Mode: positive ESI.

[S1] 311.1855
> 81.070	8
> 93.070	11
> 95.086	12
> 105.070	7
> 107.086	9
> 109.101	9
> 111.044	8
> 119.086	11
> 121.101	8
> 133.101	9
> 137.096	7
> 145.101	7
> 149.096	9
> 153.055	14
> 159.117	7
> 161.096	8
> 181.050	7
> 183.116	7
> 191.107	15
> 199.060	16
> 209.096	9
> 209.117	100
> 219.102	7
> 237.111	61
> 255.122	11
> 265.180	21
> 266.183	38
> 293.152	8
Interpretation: Mass differences fit CH2O2 to 265.180, C4H8 to 255.122. Likely formula C17H26O5 ([M+H]+, ion C17H27O5+). A better scan would help confirm this. Confidence 0.84. Retention time: 9.8 min.

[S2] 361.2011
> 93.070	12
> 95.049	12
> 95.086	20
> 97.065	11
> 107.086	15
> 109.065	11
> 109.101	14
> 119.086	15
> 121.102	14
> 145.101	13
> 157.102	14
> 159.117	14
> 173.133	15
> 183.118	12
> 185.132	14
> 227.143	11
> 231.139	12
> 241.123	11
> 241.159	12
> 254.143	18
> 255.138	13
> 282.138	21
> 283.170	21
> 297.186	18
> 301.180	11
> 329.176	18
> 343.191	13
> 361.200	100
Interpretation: Mass differences fit H2O to 343.191, CH4O to 329.176, C2H4O2 to 301.180, CH2O2 + H2O to 297.186. The ion is C21H29O5+. Confidence 0.99. Retention time: 9.8 min.

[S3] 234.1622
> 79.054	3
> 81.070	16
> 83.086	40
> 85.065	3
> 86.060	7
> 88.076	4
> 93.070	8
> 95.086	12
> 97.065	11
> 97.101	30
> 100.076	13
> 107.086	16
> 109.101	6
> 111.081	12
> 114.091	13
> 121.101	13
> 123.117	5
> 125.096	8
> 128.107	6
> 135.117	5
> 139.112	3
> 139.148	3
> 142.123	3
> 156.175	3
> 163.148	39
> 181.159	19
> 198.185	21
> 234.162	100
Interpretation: Mass differences fit HCl to 198.185. Tentatively 12-chlorododecanamide, NC(=O)CCCCCCCCCCCCl or a related isomer (C12H24ClNO, [M+H]+). Confidence 0.68. Retention time: 9.8 min.
Candidates for C12H24ClNO [M+H]+, with the chance of each: 68% 12-chlorododecanamide, NC(=O)CCCCCCCCCCCCl | 32% other

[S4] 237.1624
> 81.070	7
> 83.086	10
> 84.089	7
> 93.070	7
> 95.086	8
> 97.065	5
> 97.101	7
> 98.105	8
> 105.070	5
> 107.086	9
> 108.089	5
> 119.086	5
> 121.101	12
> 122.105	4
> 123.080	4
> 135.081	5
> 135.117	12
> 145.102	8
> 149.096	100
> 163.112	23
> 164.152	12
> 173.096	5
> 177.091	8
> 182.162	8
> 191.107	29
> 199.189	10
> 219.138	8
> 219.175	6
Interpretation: Fragments with one fitting formula: 135.117 C10H15+, 121.101 C9H13+, 107.086 C8H11+, 95.086 C7H11+, 83.086 C6H11+. Retention time: 9.8 min.

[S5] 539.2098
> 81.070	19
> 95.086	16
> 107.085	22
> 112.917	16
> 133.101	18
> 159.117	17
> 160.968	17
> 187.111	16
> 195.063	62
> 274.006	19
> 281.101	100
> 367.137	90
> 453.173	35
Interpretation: Fragments with one fitting formula: 159.117 C12H15+, 133.101 C10H13+, 107.085 C8H11+, 95.086 C7H11+, 81.070 C6H9+. Retention time: 9.9 min.

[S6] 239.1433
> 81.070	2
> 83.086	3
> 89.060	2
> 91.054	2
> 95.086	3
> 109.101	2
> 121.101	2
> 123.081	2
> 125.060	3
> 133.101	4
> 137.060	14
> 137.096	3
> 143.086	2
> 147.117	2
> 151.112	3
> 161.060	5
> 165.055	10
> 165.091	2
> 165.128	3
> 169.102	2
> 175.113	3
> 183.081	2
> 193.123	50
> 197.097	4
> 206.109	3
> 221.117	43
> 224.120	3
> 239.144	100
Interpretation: Ion formula probably C17H19O+. A better scan would help confirm this. Much of the strong signal is not assigned to this ion. Retention time: 9.9 min.

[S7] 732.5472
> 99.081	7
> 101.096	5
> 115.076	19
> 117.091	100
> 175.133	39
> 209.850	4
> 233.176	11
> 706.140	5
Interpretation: Likely PPG (12), CC(O)COC(C)COC(C)COC(C)COC(C)COC(C)COC(C)COC(C)COC(C)COC(C)COC(C)COC(C)CO (C36H74O13, [M+NH4]+). Class: Organooxygen compounds. Confidence 0.89. Retention time: 9.9 min.
Candidates for C36H74O13 [M+NH4]+, with the chance of each: 89% PPG (12), CC(O)COC(C)COC(C)COC(C)COC(C)COC(C)COC(C)COC(C)COC(C)COC(C)COC(C)COC(C)CO | 11% other

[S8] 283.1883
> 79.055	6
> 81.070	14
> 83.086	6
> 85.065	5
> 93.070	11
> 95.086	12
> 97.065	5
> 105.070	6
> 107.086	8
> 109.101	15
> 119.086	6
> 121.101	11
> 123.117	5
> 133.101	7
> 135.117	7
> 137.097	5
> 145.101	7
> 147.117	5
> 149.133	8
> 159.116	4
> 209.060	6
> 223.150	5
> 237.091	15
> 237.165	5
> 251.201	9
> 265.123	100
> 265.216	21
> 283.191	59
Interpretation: Fragments with one fitting formula: 133.101 C10H13+, 121.101 C9H13+, 83.086 C6H11+, 81.070 C6H9+, 79.055 C6H7+. Retention time: 9.9 min.

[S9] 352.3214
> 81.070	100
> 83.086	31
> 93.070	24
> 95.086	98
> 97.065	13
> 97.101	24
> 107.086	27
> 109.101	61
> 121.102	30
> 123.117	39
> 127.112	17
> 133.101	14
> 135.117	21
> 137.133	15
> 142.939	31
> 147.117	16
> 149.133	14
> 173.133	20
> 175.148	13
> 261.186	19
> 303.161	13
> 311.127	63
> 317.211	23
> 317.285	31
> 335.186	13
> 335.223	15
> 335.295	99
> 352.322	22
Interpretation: Mass differences fit NH3 to 335.295, H2O + NH3 to 317.285. Likely formula C22H38O2 ([M+NH4]+, ion C22H42NO2+). Confidence 0.77. Retention time: 9.9 min.

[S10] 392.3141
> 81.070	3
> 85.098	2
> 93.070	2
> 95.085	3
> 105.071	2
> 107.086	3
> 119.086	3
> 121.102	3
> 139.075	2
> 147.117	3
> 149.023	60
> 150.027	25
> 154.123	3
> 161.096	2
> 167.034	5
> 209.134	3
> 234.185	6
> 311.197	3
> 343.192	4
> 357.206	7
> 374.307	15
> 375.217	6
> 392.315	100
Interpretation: Fragments with one fitting formula: 154.123 C9H16NO+, 147.117 C11H15+, 119.086 C9H11+, 95.085 C7H11+, 81.070 C6H9+. Retention time: 9.9 min.

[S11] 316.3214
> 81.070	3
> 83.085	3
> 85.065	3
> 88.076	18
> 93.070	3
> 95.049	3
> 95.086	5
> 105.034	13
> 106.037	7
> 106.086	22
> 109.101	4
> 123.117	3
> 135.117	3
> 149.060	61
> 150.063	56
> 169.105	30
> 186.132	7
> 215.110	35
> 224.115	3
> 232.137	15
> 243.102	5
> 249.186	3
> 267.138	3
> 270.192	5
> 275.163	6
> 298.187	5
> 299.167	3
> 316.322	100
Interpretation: The ion is C19H42NO2+. A better scan would help confirm this. Retention time: 9.9 min.

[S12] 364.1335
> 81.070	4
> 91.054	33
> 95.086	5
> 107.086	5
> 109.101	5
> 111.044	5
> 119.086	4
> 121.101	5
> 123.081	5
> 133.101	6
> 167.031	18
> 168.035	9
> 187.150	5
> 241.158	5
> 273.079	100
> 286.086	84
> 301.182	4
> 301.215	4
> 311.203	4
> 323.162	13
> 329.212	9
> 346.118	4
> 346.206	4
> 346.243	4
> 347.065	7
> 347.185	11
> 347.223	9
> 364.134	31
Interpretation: Mass differences fit C6H6 to 286.086. Main product ions: 286.086 C19H12NO2+, 111.044 C6H7O2+, 91.054 C7H7+. Ion formula probably C25H18NO2+. Confidence 0.62. Retention time: 9.9 min.

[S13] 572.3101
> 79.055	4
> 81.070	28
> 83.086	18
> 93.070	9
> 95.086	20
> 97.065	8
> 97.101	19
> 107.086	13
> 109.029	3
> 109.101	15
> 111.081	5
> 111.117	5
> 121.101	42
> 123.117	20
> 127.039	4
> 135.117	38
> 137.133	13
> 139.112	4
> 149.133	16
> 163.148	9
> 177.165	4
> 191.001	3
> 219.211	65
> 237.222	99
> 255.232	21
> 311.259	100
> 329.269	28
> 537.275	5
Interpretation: Probably SQMG 16:1, C25H46O11S, as [M+NH4]+. Confidence 0.79. Retention time: 10.0 min.

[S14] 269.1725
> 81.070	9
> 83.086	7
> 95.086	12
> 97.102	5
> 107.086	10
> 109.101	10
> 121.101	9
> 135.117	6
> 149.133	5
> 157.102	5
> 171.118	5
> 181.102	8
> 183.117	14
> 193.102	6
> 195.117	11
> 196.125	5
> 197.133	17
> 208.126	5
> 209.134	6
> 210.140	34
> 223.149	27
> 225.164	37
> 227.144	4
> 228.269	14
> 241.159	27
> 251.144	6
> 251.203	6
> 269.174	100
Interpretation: Fragments with one fitting formula: 97.102 C7H13+, 83.086 C6H11+. Retention time: 10.0 min.

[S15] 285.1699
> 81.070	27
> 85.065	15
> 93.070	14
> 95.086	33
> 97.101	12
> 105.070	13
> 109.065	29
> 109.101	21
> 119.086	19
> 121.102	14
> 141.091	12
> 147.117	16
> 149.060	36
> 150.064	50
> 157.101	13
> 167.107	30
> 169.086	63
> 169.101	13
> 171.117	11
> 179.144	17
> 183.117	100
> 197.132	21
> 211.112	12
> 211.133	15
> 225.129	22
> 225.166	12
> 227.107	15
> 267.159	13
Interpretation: Mass differences fit H2O to 267.159. Main product ions: 183.117 C14H15+, 169.086 C9H13O3+, 149.060 C9H9O2+. Likely formula C15H24O5 ([M+H]+, ion C15H25O5+). Confidence 0.76. Retention time: 10.0 min.

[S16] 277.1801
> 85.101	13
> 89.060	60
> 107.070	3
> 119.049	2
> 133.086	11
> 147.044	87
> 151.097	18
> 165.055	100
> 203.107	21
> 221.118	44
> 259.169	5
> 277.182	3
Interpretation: Mass differences fit C4H8 to 221.118. Fragment formulas: 259.169 C17H23O2+, 221.118 C13H17O3+, 203.107 C13H15O2+, 165.055 C9H9O3+, 147.044 C9H7O2+, 85.101 C6H13+. Tentatively 3,5-Di-tert-butyl-4-hydroxycinnamic acid, (E)-, CC(C)(C)c1cc(C=CC(=O)O)cc(C(C)(C)C)c1O or a related isomer (C17H24O3, [M+H]+). Confidence 0.50. Retention time: 10.0 min.
Candidates for C17H24O3 [M+H]+, with the chance of each: 17% 3,5-Di-tert-butyl-4-hydroxycinnamic acid, (E)-, CC(C)(C)c1cc(C=CC(=O)O)cc(C(C)(C)C)c1O | 83% other

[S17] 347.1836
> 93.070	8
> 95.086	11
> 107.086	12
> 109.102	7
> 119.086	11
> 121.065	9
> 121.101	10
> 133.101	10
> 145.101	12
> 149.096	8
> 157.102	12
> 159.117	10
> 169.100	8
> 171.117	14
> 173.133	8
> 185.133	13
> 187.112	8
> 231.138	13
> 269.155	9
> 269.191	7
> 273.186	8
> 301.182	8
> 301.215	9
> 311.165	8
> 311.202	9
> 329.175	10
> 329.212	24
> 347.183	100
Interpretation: Ion formula probably C18H28NaO5+. A better scan would help confirm this. Confidence 0.71. Retention time: 10.1 min.

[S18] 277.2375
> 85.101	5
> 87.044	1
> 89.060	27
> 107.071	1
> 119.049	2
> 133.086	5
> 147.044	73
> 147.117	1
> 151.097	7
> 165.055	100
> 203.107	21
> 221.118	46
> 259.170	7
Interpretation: The ion is C15H33O4+. Much of the strong signal is not assigned to this ion. Retention time: 10.1 min.

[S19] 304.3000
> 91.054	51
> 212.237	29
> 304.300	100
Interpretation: [M]+ of C21H38N: Benzododecinium, CCCCCCCCCCCC[N+](C)(C)Cc1ccccc1, or an isomer much like it. Class: Benzene and substituted derivatives. Confidence 0.97. Retention time: 10.1 min.
Candidates for C21H38N [M]+, with the chance of each: 97% Benzododecinium, CCCCCCCCCCCC[N+](C)(C)Cc1ccccc1 | 3% other

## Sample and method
Source given for the study: environmental samples
Mass spectrometer: Q Exactive
Preparation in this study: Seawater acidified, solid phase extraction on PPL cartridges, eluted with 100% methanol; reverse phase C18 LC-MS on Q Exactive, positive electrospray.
Extract: solid phase extraction (PPL), methanol
Method: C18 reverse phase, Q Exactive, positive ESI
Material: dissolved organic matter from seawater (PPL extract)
Study: Lab ETNP 2017 and 2018
Keywords: DOM, marine metabolomes
Repository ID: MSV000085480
